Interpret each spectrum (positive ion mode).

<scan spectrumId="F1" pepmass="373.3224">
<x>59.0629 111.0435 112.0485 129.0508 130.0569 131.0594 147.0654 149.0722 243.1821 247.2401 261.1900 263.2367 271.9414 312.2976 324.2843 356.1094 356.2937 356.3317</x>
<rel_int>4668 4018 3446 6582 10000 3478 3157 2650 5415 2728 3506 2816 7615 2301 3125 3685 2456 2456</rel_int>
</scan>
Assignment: Tentative composition C22H43O4+. What was isolated is the M+2 isotope of that ion. Elutes at 3.4 min.

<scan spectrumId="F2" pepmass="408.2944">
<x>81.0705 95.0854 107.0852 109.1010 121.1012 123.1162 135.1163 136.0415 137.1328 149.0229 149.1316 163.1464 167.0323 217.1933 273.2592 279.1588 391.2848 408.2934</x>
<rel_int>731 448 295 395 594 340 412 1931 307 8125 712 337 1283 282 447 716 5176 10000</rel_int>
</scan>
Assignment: Tentative composition C24H42NO2S+. Some main peaks are unassigned, so the spectrum may be mixed. Elutes at 3.4 min.

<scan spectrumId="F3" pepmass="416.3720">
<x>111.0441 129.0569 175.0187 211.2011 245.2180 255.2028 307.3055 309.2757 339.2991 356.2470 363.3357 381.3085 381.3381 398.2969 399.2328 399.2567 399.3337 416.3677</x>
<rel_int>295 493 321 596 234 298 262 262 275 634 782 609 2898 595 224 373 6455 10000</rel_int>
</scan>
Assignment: Ranked ion formulas (unconfirmed): C24H50NO4+ (40% of fragment height). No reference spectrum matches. Elutes at 3.4 min.

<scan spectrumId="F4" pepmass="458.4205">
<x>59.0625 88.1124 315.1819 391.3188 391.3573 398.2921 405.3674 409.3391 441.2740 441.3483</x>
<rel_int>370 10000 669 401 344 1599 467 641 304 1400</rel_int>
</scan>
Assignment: Fragments with one fitting formula: 88.1124 C5H14N+. Ranked ion formulas (unconfirmed): C27H56NO4+ (28% of fragment height). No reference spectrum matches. Elutes at 3.4 min.

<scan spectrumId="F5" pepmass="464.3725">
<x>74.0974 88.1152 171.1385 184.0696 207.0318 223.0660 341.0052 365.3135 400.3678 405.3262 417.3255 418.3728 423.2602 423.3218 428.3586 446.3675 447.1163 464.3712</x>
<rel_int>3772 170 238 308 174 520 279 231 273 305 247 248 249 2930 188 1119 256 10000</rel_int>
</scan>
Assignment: Tentative composition C28H50NO4+. This scan alone may not settle the call. Elutes at 3.4 min.

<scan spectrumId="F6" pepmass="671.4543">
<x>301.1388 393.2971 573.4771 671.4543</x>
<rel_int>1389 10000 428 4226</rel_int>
<annotation>"" "C22H42NaO4+" "" "C38H64NaO8+ precursor"</annotation>
</scan>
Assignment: Tentative composition C38H64NaO8+. This scan alone may not settle the call. Elutes at 3.4 min.

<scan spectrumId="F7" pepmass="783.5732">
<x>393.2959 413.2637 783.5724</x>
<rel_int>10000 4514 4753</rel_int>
<annotation>"C22H42NaO4+" "" "C46H80NaO8+ precursor"</annotation>
</scan>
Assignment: C46H80NaO8+; most likely C46H80O8 as [M+Na]+. No structure assigned. Elutes at 3.4 min.
Ranked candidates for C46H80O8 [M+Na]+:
  CC(CCC(=O)O)C1CCC2C3C(O)CC4CC(OC(=O)CCCCCCCCCCCCCCCCCCCCC(=O)O)CCC4(C)C3CC(O)C12C (in silico) (0.13)
  other (0.87)

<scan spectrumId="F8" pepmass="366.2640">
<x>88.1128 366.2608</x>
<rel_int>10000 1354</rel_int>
<annotation>"C5H14N+" "C21H36NO4+ precursor"</annotation>
</scan>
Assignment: Tentative composition C21H36NO4+. This scan alone may not settle the call. Elutes at 3.5 min.

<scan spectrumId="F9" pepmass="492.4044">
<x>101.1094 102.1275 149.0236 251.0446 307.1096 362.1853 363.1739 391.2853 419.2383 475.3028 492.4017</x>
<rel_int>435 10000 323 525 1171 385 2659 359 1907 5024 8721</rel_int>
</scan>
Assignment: Tentative composition C28H55NNaO4+. This ion alone may not settle the call. Elutes at 3.5 min.

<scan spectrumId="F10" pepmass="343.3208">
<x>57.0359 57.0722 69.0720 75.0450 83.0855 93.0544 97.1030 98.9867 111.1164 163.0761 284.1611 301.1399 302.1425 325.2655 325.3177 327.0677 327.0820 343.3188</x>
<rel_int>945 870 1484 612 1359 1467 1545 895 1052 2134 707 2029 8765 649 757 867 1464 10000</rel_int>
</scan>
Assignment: The ion is C21H43O3+. This scan alone may not settle the call. Elutes at 3.5 min.

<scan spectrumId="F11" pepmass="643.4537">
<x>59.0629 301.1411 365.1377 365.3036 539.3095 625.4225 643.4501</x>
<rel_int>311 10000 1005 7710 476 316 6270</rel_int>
<annotation>"" "C16H22NaO4+" "" "" "" "" "C37H64NaO7+ precursor"</annotation>
</scan>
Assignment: Tentative composition C37H64NaO7+. Elutes at 3.5 min.

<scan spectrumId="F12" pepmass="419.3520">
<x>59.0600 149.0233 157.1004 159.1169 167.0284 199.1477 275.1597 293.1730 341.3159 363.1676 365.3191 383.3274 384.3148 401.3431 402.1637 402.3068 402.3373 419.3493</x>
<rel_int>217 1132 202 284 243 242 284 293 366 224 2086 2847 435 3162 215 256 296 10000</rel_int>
<annotation>"" "" "C12H13+" "C12H15+" "" "C15H19+" "" "" "" "" "C27H41+ loss of 3 H2O" "" "" "C27H45O2+ loss of H2O" "" "" "" "C27H47O3+ precursor"</annotation>
</scan>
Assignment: The ion is C27H47O3+. This scan alone may not settle the call. Elutes at 3.6 min.
Ranked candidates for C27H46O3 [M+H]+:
  Secosterol-B, CC(C)CCCC(C)C1CCC2C3C(CCC12C)C1(C)CCC(O)CC1(O)C3C=O (0.12)
  cholestan-6-oxo-3,5-diol (LMST01010126), CC(C)CCCC(C)C1CCC2C3CC(=O)C4(O)CC(O)CCC4(C)C3CCC12C (0.09)
  CC(C)CCCC(C)C1CCC2C3=CC(O)C4(O)CC(O)CCC4(C)C3CCC21C (0.03)
  other (0.76)

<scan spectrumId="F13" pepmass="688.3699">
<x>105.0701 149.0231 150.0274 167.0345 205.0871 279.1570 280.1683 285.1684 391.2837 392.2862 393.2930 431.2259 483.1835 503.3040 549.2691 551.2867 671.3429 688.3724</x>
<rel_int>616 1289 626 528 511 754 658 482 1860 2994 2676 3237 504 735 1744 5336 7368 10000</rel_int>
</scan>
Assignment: Mass differences fit NH3 to 671.3429. Fragments with one fitting formula: 105.0701 C8H9+. Formula: undetermined. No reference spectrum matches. Elutes at 3.6 min.

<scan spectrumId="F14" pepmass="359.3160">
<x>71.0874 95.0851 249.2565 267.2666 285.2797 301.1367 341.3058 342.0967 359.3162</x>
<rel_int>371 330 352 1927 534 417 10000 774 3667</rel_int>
<annotation>"" "" "" "" "C18H37O2+ loss of C3H6O2" "" "C21H41O3+ loss of H2O" "" "C21H43O4+ precursor"</annotation>
</scan>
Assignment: Likely the lipid MG 18:0 (C21H42O4, [M+H]+). Elutes at 3.7 min.

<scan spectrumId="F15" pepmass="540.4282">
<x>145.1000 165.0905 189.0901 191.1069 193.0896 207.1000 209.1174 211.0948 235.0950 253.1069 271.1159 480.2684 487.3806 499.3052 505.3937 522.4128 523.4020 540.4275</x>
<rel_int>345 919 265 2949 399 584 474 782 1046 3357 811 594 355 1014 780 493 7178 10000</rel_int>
<annotation>"" "C10H13O2+" "" "C12H15O2+" "" "" "C12H17O3+" "" "" "C13H17O5+" "" "" "C31H51O4+ loss of 2 H2O + NH3" "" "" "C31H56NO5+ loss of H2O" "C31H55O6+ loss of NH3" "C31H58NO6+ precursor"</annotation>
</scan>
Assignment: Tentative composition C31H58NO6+. Elutes at 3.7 min.

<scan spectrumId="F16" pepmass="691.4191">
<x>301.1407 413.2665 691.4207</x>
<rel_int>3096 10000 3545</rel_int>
<annotation>"C16H22NaO4+" "" "C40H60NaO8+ precursor"</annotation>
</scan>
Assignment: Tentative composition C40H60NaO8+. Elutes at 3.7 min.

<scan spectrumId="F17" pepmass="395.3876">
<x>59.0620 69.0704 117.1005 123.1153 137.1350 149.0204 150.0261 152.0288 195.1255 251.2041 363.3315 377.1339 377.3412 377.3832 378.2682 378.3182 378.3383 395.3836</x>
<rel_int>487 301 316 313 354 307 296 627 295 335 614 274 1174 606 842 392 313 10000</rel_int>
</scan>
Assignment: Fragments with one fitting formula: 69.0704 C5H9+. Formula: undetermined. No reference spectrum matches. Elutes at 3.7 min.

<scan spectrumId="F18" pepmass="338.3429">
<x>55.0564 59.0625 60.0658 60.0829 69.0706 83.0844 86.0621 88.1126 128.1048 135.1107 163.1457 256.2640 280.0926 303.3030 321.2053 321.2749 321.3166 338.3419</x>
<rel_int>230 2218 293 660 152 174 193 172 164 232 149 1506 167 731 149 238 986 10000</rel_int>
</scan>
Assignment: The ion is C22H44NO+. Elutes at 3.7 min.

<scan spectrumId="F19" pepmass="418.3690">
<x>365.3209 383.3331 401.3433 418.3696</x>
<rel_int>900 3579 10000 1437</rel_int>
<annotation>"C27H41+ loss of 2 H2O + NH3" "C27H43O+ loss of H2O + NH3" "C27H45O2+ loss of NH3" "C27H48NO2+ precursor"</annotation>
</scan>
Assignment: Tentatively 7-Oxocholesterol, CC(C)CCCC(C)C1CCC2C3C(=O)C=C4CC(O)CCC4(C)C3CCC12C (C27H44O2, [M+NH4]+). Class: Steroids and steroid derivatives. Elutes at 4.1 min.
Ranked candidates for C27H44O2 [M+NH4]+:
  7-Oxocholesterol, CC(C)CCCC(C)C1CCC2C3C(=O)C=C4CC(O)CCC4(C)C3CCC12C (0.53)
  CC(C)CCCC(C)C1CCC2C3CC(O)C4=CC(=O)CCC4(C)C3CCC12C (0.11)
  CC(C)CCCC(C)C1CCC2C3CCC45OC4C(=O)CCC5(C)C3CCC12C (0.06)
  CC(C)CCCC(C)C1CCC2C3CC(O)=C4CC5OC5CC4(C)C3CCC12C (0.03)
  other (0.27)

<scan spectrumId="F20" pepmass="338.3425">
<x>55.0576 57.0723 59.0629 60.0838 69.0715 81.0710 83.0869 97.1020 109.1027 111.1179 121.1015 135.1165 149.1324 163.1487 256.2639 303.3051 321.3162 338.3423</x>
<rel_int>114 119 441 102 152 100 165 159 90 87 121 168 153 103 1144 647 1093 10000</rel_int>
<annotation>"" "" "" "" "" "" "" "C7H13+" "" "" "C9H13+" "C10H15+" "C11H17+" "C12H19+" "C16H34NO+ loss of C6H10" "C22H39+ loss of H2O + NH3" "C22H41O+ loss of NH3" "C22H44NO+ precursor"</annotation>
</scan>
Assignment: Likely the lipid FA 22:1 amide (C22H43NO, [M+H]+). Elutes at 4.2 min.

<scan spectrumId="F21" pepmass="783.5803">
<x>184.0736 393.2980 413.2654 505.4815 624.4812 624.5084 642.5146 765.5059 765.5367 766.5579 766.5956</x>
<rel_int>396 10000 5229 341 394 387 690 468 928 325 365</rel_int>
<annotation>"" "" "C24H38NaO4+" "" "" "" "" "" "" "" ""</annotation>
</scan>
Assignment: C46H80NaO8+; most likely C46H80O8 as [M+Na]+. No structure assigned. Elutes at 4.2 min.

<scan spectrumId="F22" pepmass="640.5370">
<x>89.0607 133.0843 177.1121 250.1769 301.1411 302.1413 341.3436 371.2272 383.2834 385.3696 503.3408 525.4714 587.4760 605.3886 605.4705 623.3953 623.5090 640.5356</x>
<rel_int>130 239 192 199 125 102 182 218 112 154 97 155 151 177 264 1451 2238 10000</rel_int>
<annotation>"" "" "" "" "" "" "" "C16H35O9+" "" "" "" "" "" "" "" "" "C34H71O9+ loss of NH3" "C34H74NO9+ precursor"</annotation>
</scan>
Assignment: Tentative composition C34H74NO9+. This spectrum alone may not be enough to confirm it. Elutes at 4.3 min.
Ranked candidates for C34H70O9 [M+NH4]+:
  CCCCCCCCCCCCCCCCCCOCCOCCOCCOCCOCCOCCOCCOCCO (0.23)
  other (0.77)

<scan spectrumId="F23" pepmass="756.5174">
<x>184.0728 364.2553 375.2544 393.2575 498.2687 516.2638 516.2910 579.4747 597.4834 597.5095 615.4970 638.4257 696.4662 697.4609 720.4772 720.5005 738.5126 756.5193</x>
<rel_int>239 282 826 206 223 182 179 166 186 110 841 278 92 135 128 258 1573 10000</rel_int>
<annotation>"C5H15NO4P+" "" "C23H35O4+" "" "" "" "" "" "C32H70O7P+" "C36H69O6+" "C39H67O5+" "" "" "" "" "C41H71NO7P+ loss of 2 H2O" "" "C41H75NO9P+ precursor"</annotation>
</scan>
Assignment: The ion is C41H75NO9P+. Class: Glycerophospholipids. Elutes at 4.3 min.

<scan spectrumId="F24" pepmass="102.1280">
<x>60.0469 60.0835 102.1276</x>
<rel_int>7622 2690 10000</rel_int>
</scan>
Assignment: Tentative composition C6H16N+. Elutes at 4.3 min.

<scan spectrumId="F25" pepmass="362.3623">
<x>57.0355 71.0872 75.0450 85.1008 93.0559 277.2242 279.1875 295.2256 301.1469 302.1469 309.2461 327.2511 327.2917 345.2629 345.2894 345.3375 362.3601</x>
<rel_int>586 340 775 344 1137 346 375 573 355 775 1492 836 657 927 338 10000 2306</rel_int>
<annotation>"" "" "C3H7O2+" "" "" "" "" "" "" "" "" "" "" "" "" "C21H45O3+ loss of NH3" "C21H48NO3+ precursor"</annotation>
</scan>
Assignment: C21H48NO3+; most likely C21H44O3 as [M+NH4]+. No structure assigned. Class: Glycerolipids. This scan alone may not settle the call. Elutes at 4.3 min.

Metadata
Organism: Mus musculus
Study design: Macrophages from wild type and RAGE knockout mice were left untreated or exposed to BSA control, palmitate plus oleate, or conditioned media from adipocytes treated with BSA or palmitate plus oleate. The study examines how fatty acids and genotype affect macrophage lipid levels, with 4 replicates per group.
Material: macrophages
Genotype: wild type
Treatment: adipocyte conditioned medium, palmitate + oleate
Method: QTOF positive mode
Title: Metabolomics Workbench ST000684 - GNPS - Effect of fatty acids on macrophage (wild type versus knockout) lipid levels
Keywords: Metabolomics Workbench, ST000684, MS analysis
